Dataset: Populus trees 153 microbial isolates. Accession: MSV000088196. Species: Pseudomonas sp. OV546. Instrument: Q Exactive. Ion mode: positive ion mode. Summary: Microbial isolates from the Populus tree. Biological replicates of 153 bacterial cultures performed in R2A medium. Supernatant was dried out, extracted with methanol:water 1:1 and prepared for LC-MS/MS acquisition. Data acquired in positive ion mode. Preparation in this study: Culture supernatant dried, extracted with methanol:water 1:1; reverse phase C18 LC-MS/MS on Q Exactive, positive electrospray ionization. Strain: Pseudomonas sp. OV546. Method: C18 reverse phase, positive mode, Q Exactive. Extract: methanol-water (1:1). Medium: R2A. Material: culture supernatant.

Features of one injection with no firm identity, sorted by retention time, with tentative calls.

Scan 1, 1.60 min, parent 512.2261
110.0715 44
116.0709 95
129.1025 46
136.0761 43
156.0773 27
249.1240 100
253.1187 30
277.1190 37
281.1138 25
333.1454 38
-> Likely formula C20H37N3O10S ([M+H]+, ion C20H38N3O10S+). This scan alone may not settle the call.
Fragment ions: 110.0715 = C5H8N3+ | 116.0709 = C5H10NO2+ | 156.0773 = C6H10N3O2+ | 249.1240 = C13H17N2O3+ | 253.1187 = C12H17N2O4+ | 277.1190 = C14H17N2O4+ | 281.1138 = C13H17N2O5+ | 333.1454 = C17H21N2O5+

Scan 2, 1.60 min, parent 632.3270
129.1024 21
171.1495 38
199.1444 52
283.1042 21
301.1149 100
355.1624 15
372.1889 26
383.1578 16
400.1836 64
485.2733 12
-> Likely formula C26H45N7O11 ([M+H]+, ion C26H46N7O11+).
Fragment ions: 171.1495 = C9H19N2O+ | 199.1444 = C10H19N2O2+ | 283.1042 = C11H15N4O5+ | 301.1149 = C11H17N4O6+ | 355.1624 = C15H23N4O6+ | 372.1889 = C15H26N5O6+ | 400.1836 = C16H26N5O7+

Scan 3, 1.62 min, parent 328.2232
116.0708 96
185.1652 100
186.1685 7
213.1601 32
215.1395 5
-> [M+H]+ of C16H29N3O4; a weak lead is Ile-Val-Pro, CCC(C)C(N)C(=O)NC(C(=O)N1CCCC1C(=O)O)C(C)C or something close to it.
Chance of each structure for C16H29N3O4 [M+H]+: Val-Leu-Pro, CC(C)CC(NC(=O)C(N)C(C)C)C(=O)N1CCCC1C(=O)O 0.11 | Val-Ile-Pro, CCC(C)C(NC(=O)C(N)C(C)C)C(=O)N1CCCC1C(=O)O 0.10 | Ile-Val-Pro, CCC(C)C(N)C(=O)NC(C(=O)N1CCCC1C(=O)O)C(C)C 0.05 | other 0.74
Fragment ions: 116.0708 = C5H10NO2+ | 185.1652 = C10H21N2O+ | 213.1601 = C11H21N2O2+ | 215.1395 = C10H19N2O3+

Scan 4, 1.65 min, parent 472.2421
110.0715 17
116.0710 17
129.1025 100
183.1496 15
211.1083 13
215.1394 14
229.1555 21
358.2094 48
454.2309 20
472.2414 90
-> Ion formula probably C20H34N5O8+. This scan alone may not settle the call.
Fragment ions: 110.0715 = C5H8N3+ | 116.0710 = C5H10NO2+ | 183.1496 = C10H19N2O+ | 211.1083 = C10H15N2O3+ | 215.1394 = C10H19N2O3+ | 229.1555 = C11H21N2O3+ | 358.2094 = C15H28N5O5+ | 454.2309 = C20H32N5O7+ (H2O lost) | 472.2414 = C20H34N5O8+ precursor

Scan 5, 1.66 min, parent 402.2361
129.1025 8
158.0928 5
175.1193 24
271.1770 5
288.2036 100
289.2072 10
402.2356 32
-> Likely formula C17H31N5O6 ([M+H]+, ion C17H32N5O6+). This scan alone may not settle the call.
Fragment ions: 158.0928 = C6H12N3O2+ | 175.1193 = C6H15N4O2+ | 271.1770 = C12H23N4O3+ | 288.2036 = C12H26N5O3+ | 402.2356 = C17H32N5O6+ precursor

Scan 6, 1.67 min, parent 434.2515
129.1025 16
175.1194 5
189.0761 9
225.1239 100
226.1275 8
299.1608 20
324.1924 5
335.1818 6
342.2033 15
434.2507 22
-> Ion formula probably C19H36N3O8+.
Fragment ions: 189.0761 = C8H13O5+ | 225.1239 = C11H17N2O3+ | 299.1608 = C14H23N2O5+ | 324.1924 = C16H26N3O4+ | 335.1818 = C14H27N2O7+ (C5H9NO lost) | 342.2033 = C16H28N3O5+ (C3H8O3 lost) | 434.2507 = C19H36N3O8+ precursor

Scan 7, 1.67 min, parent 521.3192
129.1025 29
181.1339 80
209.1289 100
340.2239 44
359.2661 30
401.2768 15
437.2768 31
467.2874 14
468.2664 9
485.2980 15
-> Ion formula probably C23H45N4O9+.
Fragment ions: 181.1339 = C10H17N2O+ | 209.1289 = C11H17N2O2+ | 340.2239 = C17H30N3O4+ | 359.2661 = C17H35N4O4+ | 401.2768 = C19H37N4O5+ | 437.2768 = C22H37N4O5+ (CH8O4 lost) | 467.2874 = C23H39N4O6+ (3 H2O lost) | 485.2980 = C23H41N4O7+ (2 H2O lost)

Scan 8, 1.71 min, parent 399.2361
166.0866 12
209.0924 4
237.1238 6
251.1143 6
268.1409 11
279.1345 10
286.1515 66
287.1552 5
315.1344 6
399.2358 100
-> Likely formula C17H30N6O5 ([M+H]+, ion C17H31N6O5+). This scan alone may not settle the call.
Fragment ions: 166.0866 = C9H12NO2+ | 209.0924 = C10H13N2O3+ | 237.1238 = C12H17N2O3+ | 251.1143 = C11H15N4O3+ | 268.1409 = C11H18N5O3+ | 279.1345 = C14H19N2O4+ | 286.1515 = C11H20N5O4+ | 399.2358 = C17H31N6O5+ precursor

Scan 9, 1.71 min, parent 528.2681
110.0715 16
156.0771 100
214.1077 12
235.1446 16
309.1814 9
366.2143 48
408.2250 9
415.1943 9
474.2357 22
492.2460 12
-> Likely formula C23H37N5O9 ([M+H]+, ion C23H38N5O9+).
Fragment ions: 110.0715 = C5H8N3+ | 156.0771 = C6H10N3O2+ | 214.1077 = C10H16NO4+ | 235.1446 = C13H19N2O2+ | 309.1814 = C16H25N2O4+ | 366.2143 = C17H28N5O4+ | 408.2250 = C19H30N5O5+ | 474.2357 = C23H32N5O6+ (3 H2O lost) | 492.2460 = C23H34N5O7+ (2 H2O lost)

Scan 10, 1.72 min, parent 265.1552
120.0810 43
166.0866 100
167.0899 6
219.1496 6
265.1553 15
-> [M+H]+ of C14H20N2O3; a weak lead is 2-(5-aminopentanoylamino)-3-phenylpropanoic acid, NCCCCC(=O)NC(Cc1ccccc1)C(=O)O or something close to it.
Chance of each structure for C14H20N2O3 [M+H]+: 2-(5-aminopentanoylamino)-3-phenylpropanoic acid, NCCCCC(=O)NC(Cc1ccccc1)C(=O)O 0.13 | 2-(4-aminopentanoylamino)-3-phenylpropanoic acid, CC(N)CCC(=O)NC(Cc1ccccc1)C(=O)O 0.11 | 2-[(4-amino-2-methylbutanoyl)amino]-3-phenylpropanoic acid, CC(CCN)C(=O)NC(Cc1ccccc1)C(=O)O 0.04 | other 0.72
Fragment ions: 166.0866 = C9H12NO2+ (C5H9NO lost) | 219.1496 = C13H19N2O+ (CH2O2 lost) | 265.1553 = C14H21N2O3+ precursor

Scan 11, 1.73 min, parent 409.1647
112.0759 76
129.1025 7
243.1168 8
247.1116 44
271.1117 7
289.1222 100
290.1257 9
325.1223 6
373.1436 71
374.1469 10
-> Ion formula probably C16H29N2O8S+.
Fragment ions: 112.0759 = C6H10NO+ | 243.1168 = C11H19N2O2S+ | 247.1116 = C10H19N2O3S+ | 271.1117 = C12H19N2O3S+ | 289.1222 = C12H21N2O4S+ | 325.1223 = C15H21N2O4S+ (CH8O4 lost) | 373.1436 = C16H25N2O6S+ (2 H2O lost)

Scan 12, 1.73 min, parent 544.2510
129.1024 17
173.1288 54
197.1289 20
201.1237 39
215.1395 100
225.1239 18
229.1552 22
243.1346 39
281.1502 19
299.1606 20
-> Ion formula probably C24H38N3O11+.
Fragment ions: 173.1288 = C8H17N2O2+ | 197.1289 = C10H17N2O2+ | 201.1237 = C9H17N2O3+ | 215.1395 = C10H19N2O3+ | 225.1239 = C11H17N2O3+ | 229.1552 = C11H21N2O3+ | 243.1346 = C11H19N2O4+ | 281.1502 = C14H21N2O4+ | 299.1606 = C14H23N2O5+

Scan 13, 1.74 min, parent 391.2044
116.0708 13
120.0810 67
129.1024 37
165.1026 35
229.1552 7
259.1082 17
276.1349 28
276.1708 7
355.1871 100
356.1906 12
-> Small ions: 165.1026 C9H13N2O+, 116.0708 C5H10NO2+.

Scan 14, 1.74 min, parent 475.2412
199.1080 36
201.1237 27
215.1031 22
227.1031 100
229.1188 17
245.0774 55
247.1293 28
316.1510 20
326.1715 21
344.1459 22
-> Ion formula probably C20H35N4O9+. This scan alone may not settle the call.
Fragment ions: 199.1080 = C9H15N2O3+ | 201.1237 = C9H17N2O3+ | 215.1031 = C9H15N2O4+ | 227.1031 = C10H15N2O4+ | 229.1188 = C10H17N2O4+ | 245.0774 = C9H13N2O6+ | 247.1293 = C10H19N2O5+ | 316.1510 = C13H22N3O6+ | 326.1715 = C15H24N3O5+ | 344.1459 = C14H22N3O7+

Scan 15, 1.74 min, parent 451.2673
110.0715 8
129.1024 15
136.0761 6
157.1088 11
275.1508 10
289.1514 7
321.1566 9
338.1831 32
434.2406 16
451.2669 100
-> [M+H]+ of C21H34N6O5; a weak lead is Arg-Tyr-Ile, CCC(C)C(NC(=O)C(Cc1ccc(O)cc1)NC(=O)C(N)CCCN=C(N)N)C(=O)O or something close to it. Likely class: Polypeptides.
Chance of each structure for C21H34N6O5 [M+H]+: Arg-Tyr-Ile, CCC(C)C(NC(=O)C(Cc1ccc(O)cc1)NC(=O)C(N)CCCN=C(N)N)C(=O)O 0.05 | Arg-Tyr-Leu, CC(C)CC(NC(=O)C(Cc1ccc(O)cc1)NC(=O)C(N)CCCN=C(N)N)C(=O)O 0.05 | other 0.90
Fragment ions: 110.0715 = C5H8N3+ | 157.1088 = C6H13N4O+ | 275.1508 = C14H19N4O2+ | 289.1514 = C11H21N4O5+ | 321.1566 = C15H21N4O4+ | 338.1831 = C15H24N5O4+ | 434.2406 = C21H32N5O5+ (NH3 lost) | 451.2669 = C21H35N6O5+ precursor

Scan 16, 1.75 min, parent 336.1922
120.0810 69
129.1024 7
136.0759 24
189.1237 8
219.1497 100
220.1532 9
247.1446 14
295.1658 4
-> [M+H]+ of C17H25N3O4; a weak lead is Phe-Val-Ala, CC(NC(=O)C(NC(=O)C(N)Cc1ccccc1)C(C)C)C(=O)O or something close to it.
Chance of each structure for C17H25N3O4 [M+H]+: Phe-Val-Ala, CC(NC(=O)C(NC(=O)C(N)Cc1ccccc1)C(C)C)C(=O)O 0.35 | other 0.65
Fragment ions: 189.1237 = C8H17N2O3+ | 219.1497 = C13H19N2O+ | 247.1446 = C14H19N2O2+ (C3H7NO2 lost) | 295.1658 = C15H23N2O4+ (C2H3N lost)

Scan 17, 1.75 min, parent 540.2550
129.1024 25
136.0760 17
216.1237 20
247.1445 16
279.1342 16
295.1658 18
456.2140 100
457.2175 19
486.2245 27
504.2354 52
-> Ion formula probably C25H38N3O10+.
Fragment ions: 216.1237 = C10H18NO4+ | 247.1445 = C14H19N2O2+ | 279.1342 = C14H19N2O4+ | 295.1658 = C15H23N2O4+ | 456.2140 = C24H30N3O6+ (CH8O4 lost) | 486.2245 = C25H32N3O7+ (3 H2O lost) | 504.2354 = C25H34N3O8+ (2 H2O lost)

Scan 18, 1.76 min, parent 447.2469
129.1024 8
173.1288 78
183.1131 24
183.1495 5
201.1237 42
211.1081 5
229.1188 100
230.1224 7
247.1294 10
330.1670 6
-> Small ions: 173.1288 C8H17N2O2+.

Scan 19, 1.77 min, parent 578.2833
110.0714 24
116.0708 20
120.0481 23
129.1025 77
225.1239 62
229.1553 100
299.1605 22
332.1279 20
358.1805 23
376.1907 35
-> Likely formula C24H43N5O9S ([M+H]+, ion C24H44N5O9S+). This scan alone may not settle the call.
Fragment ions: 110.0714 = C5H8N3+ | 116.0708 = C5H10NO2+ | 120.0481 = C4H10NOS+ | 225.1239 = C11H17N2O3+ | 229.1553 = C11H21N2O3+ | 299.1605 = C14H23N2O5+ | 332.1279 = C13H22N3O5S+ | 358.1805 = C16H28N3O4S+ | 376.1907 = C16H30N3O5S+

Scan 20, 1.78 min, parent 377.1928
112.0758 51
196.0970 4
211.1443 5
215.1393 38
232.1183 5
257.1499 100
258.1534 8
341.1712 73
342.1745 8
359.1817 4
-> Likely formula C16H28N2O8 ([M+H]+, ion C16H29N2O8+).
Fragment ions: 112.0758 = C6H10NO+ | 196.0970 = C10H14NO3+ | 211.1443 = C11H19N2O2+ | 215.1393 = C10H19N2O3+ | 232.1183 = C10H18NO5+ | 257.1499 = C12H21N2O4+ | 341.1712 = C16H25N2O6+ (2 H2O lost) | 359.1817 = C16H27N2O7+ (H2O lost)

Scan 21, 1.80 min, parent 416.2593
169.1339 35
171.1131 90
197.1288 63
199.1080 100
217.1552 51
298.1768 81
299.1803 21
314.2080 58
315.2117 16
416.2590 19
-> Small ions: 171.1131 C8H15N2O2+, 169.1339 C9H17N2O+.

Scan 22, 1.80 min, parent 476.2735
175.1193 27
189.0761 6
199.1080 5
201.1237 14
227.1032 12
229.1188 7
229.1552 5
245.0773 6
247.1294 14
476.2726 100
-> Unknown.

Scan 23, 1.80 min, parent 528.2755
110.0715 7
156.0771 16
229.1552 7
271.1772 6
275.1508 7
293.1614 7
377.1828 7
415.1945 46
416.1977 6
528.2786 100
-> Ion formula probably C22H38N7O8+. This scan alone may not settle the call.
Fragment ions: 110.0715 = C5H8N3+ | 156.0771 = C6H10N3O2+ | 229.1552 = C11H21N2O3+ | 271.1772 = C12H23N4O3+ | 275.1508 = C14H19N4O2+ | 293.1614 = C14H21N4O3+ | 377.1828 = C18H25N4O5+ | 415.1945 = C16H27N6O7+ | 528.2786 = C22H38N7O8+ precursor

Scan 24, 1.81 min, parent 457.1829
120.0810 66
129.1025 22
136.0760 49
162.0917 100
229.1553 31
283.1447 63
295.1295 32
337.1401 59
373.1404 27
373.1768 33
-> Ion formula probably C20H29N2O10+.
Fragment ions: 162.0917 = C10H12NO+ | 229.1553 = C11H21N2O3+ | 283.1447 = C17H19N2O2+ | 295.1295 = C14H19N2O5+ | 337.1401 = C16H21N2O6+ | 373.1404 = C19H21N2O6+ (CH8O4 lost)

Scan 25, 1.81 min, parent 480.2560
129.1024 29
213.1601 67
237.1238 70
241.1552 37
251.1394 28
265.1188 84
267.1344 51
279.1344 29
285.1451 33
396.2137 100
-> Not annotated.

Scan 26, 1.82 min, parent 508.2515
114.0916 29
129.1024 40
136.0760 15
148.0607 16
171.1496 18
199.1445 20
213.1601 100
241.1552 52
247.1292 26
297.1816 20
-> Small ions: 171.1496 C9H19N2O+, 148.0607 C5H10NO4+, 114.0916 C6H12NO+.

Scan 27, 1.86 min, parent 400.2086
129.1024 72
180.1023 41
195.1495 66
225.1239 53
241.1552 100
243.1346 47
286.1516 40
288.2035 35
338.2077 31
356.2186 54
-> Ion formula probably C18H30N3O7+.
Fragment ions: 180.1023 = C10H14NO2+ | 195.1495 = C11H19N2O+ | 225.1239 = C11H17N2O3+ | 241.1552 = C12H21N2O3+ | 243.1346 = C11H19N2O4+ | 286.1516 = C13H22N2O5+• | 338.2077 = C17H28N3O4+ (CH2O3 lost) | 356.2186 = C17H30N3O5+ (CO2 lost)

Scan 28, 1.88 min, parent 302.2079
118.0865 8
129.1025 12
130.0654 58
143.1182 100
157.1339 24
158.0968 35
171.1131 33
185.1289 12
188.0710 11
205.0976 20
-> Likely formula C14H27N3O4 ([M+H]+, ion C14H28N3O4+).
Chance of each structure for C14H27N3O4 [M+H]+: Val-Ala-Ile, CCC(C)C(NC(=O)C(C)NC(=O)C(N)C(C)C)C(=O)O 0.18 | Gly-Ile-Ile, CCC(C)C(NC(=O)C(NC(=O)CN)C(C)CC)C(=O)O 0.08 | Gly-Leu-Ile, CCC(C)C(NC(=O)C(CC(C)C)NC(=O)CN)C(=O)O 0.07 | Ala-Val-Ile, CCC(C)C(NC(=O)C(NC(=O)C(C)N)C(C)C)C(=O)O 0.06 | Ala-Val-Leu, CC(C)CC(NC(=O)C(NC(=O)C(C)N)C(C)C)C(=O)O 0.06 | other 0.55
Fragment ions: 118.0865 = C5H12NO2+ | 130.0654 = C9H8N+ | 143.1182 = C7H15N2O+ | 157.1339 = C8H17N2O+ | 158.0968 = C11H12N+ | 171.1131 = C8H15N2O2+ | 185.1289 = C9H17N2O2+

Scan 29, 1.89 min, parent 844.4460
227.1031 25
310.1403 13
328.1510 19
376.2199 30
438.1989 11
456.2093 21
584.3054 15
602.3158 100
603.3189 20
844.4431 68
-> Ion formula probably C36H62N9O14+.
Fragment ions: 227.1031 = C10H15N2O4+ | 844.4431 = C36H62N9O14+ precursor

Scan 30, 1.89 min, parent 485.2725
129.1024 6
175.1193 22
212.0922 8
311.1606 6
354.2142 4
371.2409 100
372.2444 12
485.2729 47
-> Ion formula probably C21H37N6O7+.
Fragment ions: 175.1193 = C6H15N4O2+ | 212.0922 = C10H14NO4+ | 311.1606 = C15H23N2O5+ | 354.2142 = C16H28N5O4+ | 371.2409 = C16H31N6O4+ | 485.2729 = C21H37N6O7+ precursor
